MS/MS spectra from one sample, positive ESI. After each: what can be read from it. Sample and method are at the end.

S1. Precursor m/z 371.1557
strong (>30%): 104.9832 [C3H5S2+]
medium (5-30%): 117.0914 [C6H13O2+] 115.0760 [C6H11O2+] 353.1460 [C15H29O5S2+ (H2O lost)] 371.1544 [C15H31O6S2+ (precursor)] 89.0061 [C3H5OS+] 95.0861 [C7H11+] 179.0195 [C6H11O2S2+ (C9H20O4 lost)] 123.0807 [C8H11O+] 97.0652 [C6H9O+] 335.2018 276.1683 122.9937 99.0811 [C6H11O+] 193.1441 [C9H21O4+ (C6H10O2S2 lost)] 95.0165 [C2H7O2S+] 203.1080 [C13H15O2+ (C2H16O4S2 lost)] 125.0598 [C7H9O2+]
weak (<5%): 161.0092 121.0655 [C8H9O+] 151.0747 163.0249 261.1128 157.1020 [C12H13+] 81.0705 [C6H9+] 93.0702 [C7H9+] 141.0910 [C8H13O2+] 215.1059 175.0767 [C11H11O2+ (C4H20O4S2 lost)] 105.0699 [C8H9+] 149.0968 [C10H13O+] 173.0955 258.1573 107.0865 [C8H11+] 159.1173 [C12H15+] 109.0649 [C7H9O+]
ID: Best ion formula, uncertain: C15H31O6S2+. Confidence 0.80. Observed at 360 s.

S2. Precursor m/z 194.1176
strong (>30%): 194.1177 [C11H16NO2+ (precursor)] 135.0442 [C8H7O2+ (C3H9N lost)]
weak (<5%): 162.0912 [C10H12NO+ (CH4O lost)] 134.0967 [C9H12N+ (C2H4O2 lost)] 107.0495 [C7H7O+ (C4H9NO lost)] 129.9323
ID: C11H16NO2+; most likely C11H15NO2 as [M+H]+. No structure assigned. Confidence 0.77. Observed at 363 s.

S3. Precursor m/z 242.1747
strong (>30%): 242.1751 [C13H24NO3+ (precursor)] 193.0861 161.1325 [C12H17+ (CH7NO3 lost)]
medium (5-30%): 224.1644 [C13H22NO2+ (H2O lost)] 179.1430 [C12H19O+ (CH5NO2 lost)] 189.1273 [C13H17O+ (2 H2O + NH3 lost)] 225.1127 207.1382 [C13H19O2+ (H2O + NH3 lost)] 225.1482 [C13H21O3+ (NH3 lost)] 95.0860 [C7H11+ (C6H13NO3 lost)] 105.0702 [C8H9+ (C5H15NO3 lost)] 171.1169 [C13H15+ (H9NO3 lost)] 119.0856 [C9H11+ (C4H13NO3 lost)] 81.0704 [C6H9+ (C7H15NO3 lost)] 123.0808 [C8H11O+ (C5H13NO2 lost)] 147.1168 [C11H15+ (C2H9NO3 lost)] 107.0859 [C8H11+ (C5H13NO3 lost)] 137.0237 133.1011 [C10H13+ (C3H11NO3 lost)] 137.1331 [C10H17+ (C3H7NO3 lost)] 149.0962 [C10H13O+ (C3H11NO2 lost)] 93.0703 [C7H9+ (C6H15NO3 lost)] 121.1014 [C9H13+ (C4H11NO3 lost)] 207.1022 97.0651 [C6H9O+ (C7H15NO2 lost)] 165.0911 [C10H13O2+ (C3H11NO lost)]
weak (<5%): 91.0546 [C7H7+ (C6H17NO3 lost)] 179.1074 [C11H15O2+ (C2H9NO lost)] 137.0963 [C9H13O+ (C4H11NO2 lost)] 224.2003 83.0496 [C5H7O+ (C8H17NO2 lost)] 113.0601 [C6H9O2+ (C7H15NO lost)] 210.1125 111.0808 [C7H11O+ (C6H13NO2 lost)] 135.1164 [C10H15+ (C3H9NO3 lost)] 105.0098
ID: The ion is C13H24NO3+. Confidence 0.99. Observed at 368 s.

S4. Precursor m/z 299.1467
strong (>30%): 299.1457 [C13H24NaO6+ (precursor)]
medium (5-30%): 207.1010 95.0862 [C7H11+] 141.1277 [C9H17O+ (C4H7NaO5 lost)] 81.0705 [C6H9+] 109.1017 [C8H13+ (C5H11NaO6 lost)] 97.1018 [C7H13+] 83.0862 [C6H11+] 133.1015 [C10H13+ (C3H11NaO6 lost)] 179.1069 [C11H15O2+ (C2H9NaO4 lost)] 123.1172 [C9H15+ (C4H9NaO6 lost)] 147.0809 [C10H11O+ (C3H13NaO5 lost)] 119.0862 [C9H11+ (C4H13NaO6 lost)] 249.1118 107.0860 [C8H11+ (C5H13NaO6 lost)] 221.1178 [C13H17O3+ (H7NaO3 lost)] 105.0704 [C8H9+ (C5H15NaO6 lost)] 121.1018 [C9H13+ (C4H11NaO6 lost)] 245.2267 109.0652 [C7H9O+ (C6H15NaO5 lost)] 175.0758 [C11H11O2+ (C2H13NaO4 lost)] 161.0957 [C11H13O+ (C2H11NaO5 lost)] 267.1222 97.0653 [C6H9O+] 151.0756 [C9H11O2+ (C4H13NaO4 lost)] 165.0916 [C10H13O2+ (C3H11NaO4 lost)] 83.0497 [C5H7O+] 135.1173 [C10H15+ (C3H9NaO6 lost)] 179.0709 [C10H11O3+ (C3H13NaO3 lost)] 137.0604 [C8H9O2+ (C5H15NaO4 lost)] 161.0600 [C10H9O2+ (C3H15NaO4 lost)] 189.0905 85.0656 [C5H9O+] 147.0447 [C9H7O2+ (C4H17NaO4 lost)] 235.0958 135.0800 [C9H11O+ (C4H13NaO5 lost)]
ID: C13H24NaO6+; most likely C13H24O6 as [M+Na]+. No structure assigned. This ion alone may not settle the call. Confidence 0.93. Observed at 368 s.

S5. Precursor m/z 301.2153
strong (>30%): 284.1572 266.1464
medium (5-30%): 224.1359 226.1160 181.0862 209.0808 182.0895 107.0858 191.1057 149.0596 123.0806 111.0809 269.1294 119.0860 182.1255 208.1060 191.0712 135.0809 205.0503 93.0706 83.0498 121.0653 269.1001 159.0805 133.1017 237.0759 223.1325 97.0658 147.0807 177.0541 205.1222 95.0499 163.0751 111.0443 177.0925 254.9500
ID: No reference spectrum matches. No formula scored well. Low-mass fragments fit 135.0809 C9H11O+, 133.1017 C10H13+, 123.0806 C8H11O+, 121.0653 C8H9O+, 119.0860 C9H11+, 111.0809 C7H11O+, 111.0443 C6H7O2+, 107.0858 C8H11+, 95.0499 C6H7O+, 93.0706 C7H9+, 83.0498 C5H7O+. Observed at 377 s.

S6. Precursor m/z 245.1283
strong (>30%): 245.1292 [C14H17N2O2+ (precursor)]
medium (5-30%): 203.1183 [C12H15N2O+ (C2H2O lost)] 183.1020 107.0862 [C8H11+ (C6H6N2O2 lost)]
weak (<5%): 135.0806 [C9H11O+ (C5H6N2O lost)] 93.0705 [C7H9+ (C7H8N2O2 lost)] 123.0799 [C8H11O+ (C6H6N2O lost)] 153.0912 [C9H13O2+ (C5H4N2 lost)] 105.0702 [C8H9+ (C6H8N2O2 lost)] 177.1281 [C12H17O+ (C2N2O lost)] 185.1332 217.1340 [C13H17N2O+ (CO lost)] 195.1380 97.0649 [C6H9O+ (C8H8N2O lost)] 133.1019 [C10H13+ (C4H4N2O2 lost)] 91.0551 [C7H7+ (C7H10N2O2 lost)] 149.0967 [C10H13O+ (C4H4N2O lost)] 185.0965 [C13H13O+ (CH4N2O lost)] 95.0860 [C7H11+ (C7H6N2O2 lost)] 207.0764 111.0805 [C7H11O+ (C7H6N2O lost)] 175.0532 163.0757 [C10H11O2+ (C4H6N2 lost)] 119.0860 [C9H11+ (C5H6N2O2 lost)] 135.1172 [C10H15+ (C4H2N2O2 lost)] 125.0971 [C8H13O+ (C6H4N2O lost)] 81.0706 [C6H9+ (C8H8N2O2 lost)] 139.0750 [C8H11O2+ (C6H6N2 lost)] 195.1004 121.1017 [C9H13+ (C5H4N2O2 lost)] 143.0868 [C11H11+ (C3H6N2O2 lost)] 171.1015 167.1075 [C10H15O2+ (C4H2N2 lost)] 79.0550 [C6H7+ (C8H10N2O2 lost)] 96.9960 147.9856
ID: Best ion formula, uncertain: C14H17N2O2+. Confidence 0.57. Observed at 378 s.

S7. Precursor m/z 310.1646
strong (>30%): 310.1669 [C16H24NO5+ (precursor)] 145.0860 [C7H13O3+ (C9H11NO2 lost)] 88.0399 [C3H6NO2+]
medium (5-30%): 250.1442 [C14H20NO3+ (C2H4O2 lost)] 131.0707 [C6H11O3+ (C10H13NO2 lost)] 293.1379 252.1232 [C13H18NO4+ (C3H6O lost)] 149.0962 [C10H13O+ (C6H11NO4 lost)] 278.1412 192.1014 191.1074 [C12H15O2+ (C4H9NO3 lost)] 165.0913 [C10H13O2+ (C6H11NO3 lost)] 275.1284 [C16H19O4+ (H2O + NH3 lost)] 208.1333 [C12H18NO2+ (C4H6O3 lost)] 127.0757 [C7H11O2+ (C9H13NO3 lost)] 275.1649 218.1186 [C13H16NO2+ (C3H8O3 lost)]
weak (<5%): 137.0961 [C9H13O+ (C7H11NO4 lost)] 132.0808 [C9H10N+ (C7H14O5 lost)] 215.1071 [C14H15O2+ (C2H9NO3 lost)] 233.1172 [C14H17O3+ (C2H7NO2 lost)] 87.0449 [C4H7O2+] 250.1075 [C13H16NO4+ (C3H8O lost)] 150.0913 [C9H12NO+ (C7H12O4 lost)] 160.0760 [C10H10NO+ (C6H14O4 lost)] 190.1232 [C12H16NO+ (C4H8O4 lost)] 261.1117 107.0857 [C8H11+] 232.1348 [C14H18NO2+ (C2H6O3 lost)] 257.1532 178.0858 [C10H12NO2+ (C6H12O3 lost)] 133.1014 [C10H13+ (C6H11NO5 lost)] 236.1283 [C13H18NO3+ (C3H6O2 lost)] 278.1042 247.1319 159.0806 [C11H11O+ (C5H13NO4 lost)]
ID: Best ion formula, uncertain: C16H24NO5+. Confidence 0.72. Observed at 382 s.

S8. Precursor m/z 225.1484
strong (>30%): 85.0290 225.1465 167.1068 121.1016 107.0860 165.0912 125.0962 193.0858 149.0961
medium (5-30%): 183.1384 139.1120 123.1171 207.1374 168.9810 119.0859 137.0091 151.0752 105.0702 95.0860 109.1018 147.0804 81.0704 137.0960 109.0654 155.1068 123.0806 83.0862 147.1172 165.1279 93.0704 91.0548 133.0645 99.0445 161.1325 83.0499 133.1010
ID: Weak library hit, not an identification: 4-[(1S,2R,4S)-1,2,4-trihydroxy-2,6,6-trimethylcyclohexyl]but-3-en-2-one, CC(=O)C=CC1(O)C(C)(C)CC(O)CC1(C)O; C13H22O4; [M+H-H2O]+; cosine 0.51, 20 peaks. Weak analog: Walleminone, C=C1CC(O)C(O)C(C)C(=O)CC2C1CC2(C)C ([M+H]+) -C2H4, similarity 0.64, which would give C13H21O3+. Tentative formulas, best first: C13H21O3+ (score 0.87, explains 81%). Under C13H21O3+: assigned ions: 183.1384 C11H19O2+, 167.1068 C10H15O2+, 165.1279 C11H17O+, 165.0912 C10H13O2+, 161.1325 C12H17+, 155.1068 C9H15O2+, 151.0752 C9H11O2+, 149.0961 C10H13O+, 147.1172 C11H15+, 147.0804 C10H11O+, 139.1120 C9H15O+, 137.0960 C9H13O+, 133.1010 C10H13+, 125.0962 C8H13O+, 123.1171 C9H15+, 123.0806 C8H11O+, 121.1016 C9H13+, 119.0859 C9H11+, 109.1018 C8H13+, 109.0654 C7H9O+, 107.0860 C8H11+, 105.0702 C8H9+, 99.0445 C5H7O2+, 95.0860 C7H11+, 93.0704 C7H9+, 91.0548 C7H7+, 85.0290 C4H5O2+, 83.0862 C6H11+, 83.0499 C5H7O+, 81.0704 C6H9+. Losses from the precursor: H2O to 207.1374, C2H2O to 183.1384. Observed at 383 s.

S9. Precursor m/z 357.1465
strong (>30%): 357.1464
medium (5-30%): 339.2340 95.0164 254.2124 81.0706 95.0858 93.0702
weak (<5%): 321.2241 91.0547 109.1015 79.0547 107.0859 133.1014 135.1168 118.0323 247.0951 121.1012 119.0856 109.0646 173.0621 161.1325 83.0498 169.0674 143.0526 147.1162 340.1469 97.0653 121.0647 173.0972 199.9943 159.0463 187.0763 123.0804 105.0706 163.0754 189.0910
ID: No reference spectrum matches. No formula scored well. Low-mass fragments fit 161.1325 C12H17+, 135.1168 C10H15+, 133.1014 C10H13+, 121.1012 C9H13+, 119.0856 C9H11+, 109.1015 C8H13+, 107.0859 C8H11+, 105.0706 C8H9+, 97.0653 C6H9O+, 95.0858 C7H11+, 93.0702 C7H9+, 91.0547 C7H7+, 83.0498 C5H7O+, 81.0706 C6H9+, 79.0547 C6H7+. Observed at 404 s.

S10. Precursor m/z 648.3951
strong (>30%): 125.0963 [C8H13O+] 227.1279 [C12H19O4+] 429.2488 [C22H37O8+] 97.1017 [C7H13+] 203.1278 [C10H19O4+] 443.2639 [C23H39O8+] 613.3591 [C32H53O11+ (H2O + NH3 lost)] 189.1122 [C9H17O4+]
medium (5-30%): 107.0860 [C8H11+] 153.0911 [C9H13O2+] 135.0806 [C9H11O+] 397.2227 [C21H33O7+] 171.1016 [C9H15O3+] 83.0862 [C6H11+] 411.2383 [C22H35O7+] 599.3458 [C31H51O11+ (CH7NO lost)] 157.1225 [C9H17O2+] 259.1541 [C13H23O5+] 79.0548 [C6H7+] 93.0702 [C7H9+]
weak (<5%): 81.0704 [C6H9+]
ID: C32H58NO12+; most likely C32H54O12 as [M+NH4]+. No structure assigned. Confidence 0.87. Observed at 406 s.

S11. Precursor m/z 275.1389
strong (>30%): 275.1383 [C15H19N2O3+ (precursor)] 136.0757 [C8H10NO+ (C7H9NO2 lost)] 152.0708 [C8H10NO2+ (C7H9NO lost)]
medium (5-30%): 247.1810 108.0813 [C7H10N+ (C8H9NO3 lost)] 214.2079 91.0547 [C7H7+ (C8H12N2O3 lost)] 187.1124 [C13H15O+ (C2H4N2O2 lost)] 257.1539 243.1120 215.1423 197.0977 [C14H13O+ (CH6N2O2 lost)] 257.1275 79.0551 [C6H7+ (C9H12N2O3 lost)] 215.1065 [C14H15O2+ (CH4N2O lost)] 233.1192 247.1451 [C14H19N2O2+ (CO lost)] 109.0542 175.1115 [C12H15O+ (C3H4N2O2 lost)] 95.0861 [C7H11+ (C8H8N2O3 lost)] 117.0136 82.9199 149.0964 [C10H13O+ (C5H6N2O2 lost)] 218.7716
weak (<5%): 83.0497 [C5H7O+ (C10H12N2O2 lost)] 205.0871 [C12H13O3+ (C3H6N2 lost)]
ID: Best ion formula, uncertain: C15H19N2O3+. Confidence 0.84. Observed at 408 s.

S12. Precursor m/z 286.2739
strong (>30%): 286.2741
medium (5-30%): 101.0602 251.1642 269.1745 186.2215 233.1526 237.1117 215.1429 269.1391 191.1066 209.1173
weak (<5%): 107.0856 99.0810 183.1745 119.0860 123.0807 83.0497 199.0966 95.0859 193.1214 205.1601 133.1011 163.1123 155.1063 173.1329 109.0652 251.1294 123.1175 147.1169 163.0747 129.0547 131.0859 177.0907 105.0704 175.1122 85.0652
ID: Best ion formula, uncertain: C17H36NO2+. Observed at 410 s.

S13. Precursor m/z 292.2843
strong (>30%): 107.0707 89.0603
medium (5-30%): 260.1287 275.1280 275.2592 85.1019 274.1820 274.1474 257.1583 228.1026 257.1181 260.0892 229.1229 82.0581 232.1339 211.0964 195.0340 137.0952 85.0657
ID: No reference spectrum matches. No formula scored well. Losses from the precursor: NH3 to 275.2592. Low-mass fragments fit 107.0707 C4H11O3+, 89.0603 C4H9O2+, 85.1019 C6H13+. Observed at 414 s.

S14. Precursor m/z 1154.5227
strong (>30%): 155.0701 [C8H11O3+]
medium (5-30%): 241.1079 [C12H17O5+] 345.1547 [C16H25O8+] 259.1182 [C12H19O6+] 327.1457 [C16H23O7+] 87.0447 [C4H7O2+] 431.1925 [C20H31O10+]
weak (<5%): 173.0812 [C8H13O4+] 599.1030
ID: C52H84NO27+; most likely C52H80O27 as [M+NH4]+. No structure assigned. Class: Carboxylic acids and derivatives. Confidence 0.88. Observed at 414 s.
Possible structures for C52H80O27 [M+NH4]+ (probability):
CC(O)CC(=O)OC(C)CC(=O)OC(C)CC(=O)OC(C)CC(=O)OC(C)CC(=O)OC(C)CC(=O)OC(C)CC(=O)OC(C)CC(=O)OC(C)CC(=O)OC(C)CC(=O)OC(C)CC(=O)OC(C)CC(=O)OC(C)CC(=O)O (in silico), p=0.19
not listed, p=0.81

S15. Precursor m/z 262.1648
strong (>30%): 214.2166 167.0704 [C9H11O3+ (C3H13NO2 lost)] 139.0754 [C8H11O2+ (C4H13NO3 lost)]
medium (5-30%): 213.1124 [C11H17O4+ (CH7NO lost)] 88.0763 [C4H10NO+ (C8H14O4 lost)] 122.0814 [C4H12NO3+ (C8H12O2 lost)] 199.0966 [C10H15O4+ (C2H9NO lost)] 118.0867 [C5H12NO2+ (C7H12O3 lost)] 93.0704 [C7H9+ (C5H15NO5 lost)] 244.2270 153.0909 [C9H13O2+ (C3H11NO3 lost)]
weak (<5%): 185.0812 [C9H13O4+ (C3H11NO lost)] 121.0648 [C8H9O+ (C4H15NO4 lost)] 111.0807 [C7H11O+ (C5H13NO4 lost)]
ID: Best ion formula, uncertain: C12H24NO5+. Confidence 0.57. Observed at 422 s.

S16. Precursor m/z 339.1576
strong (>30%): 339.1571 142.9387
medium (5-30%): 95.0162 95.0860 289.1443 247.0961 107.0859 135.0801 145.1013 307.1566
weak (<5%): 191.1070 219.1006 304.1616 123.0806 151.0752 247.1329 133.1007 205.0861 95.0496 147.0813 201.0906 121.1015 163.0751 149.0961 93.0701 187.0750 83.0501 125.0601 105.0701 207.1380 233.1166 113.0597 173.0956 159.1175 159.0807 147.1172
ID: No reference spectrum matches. No formula scored well. Low-mass fragments fit 145.1013 C11H13+, 123.0806 C8H11O+, 107.0859 C8H11+, 95.0860 C7H11+, 95.0496 C6H7O+. Observed at 427 s.

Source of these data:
Instrument: Q Exactive
Sample metadata: run type: pooled QC; method: basic mobile phase
Project: 2D-DOM I
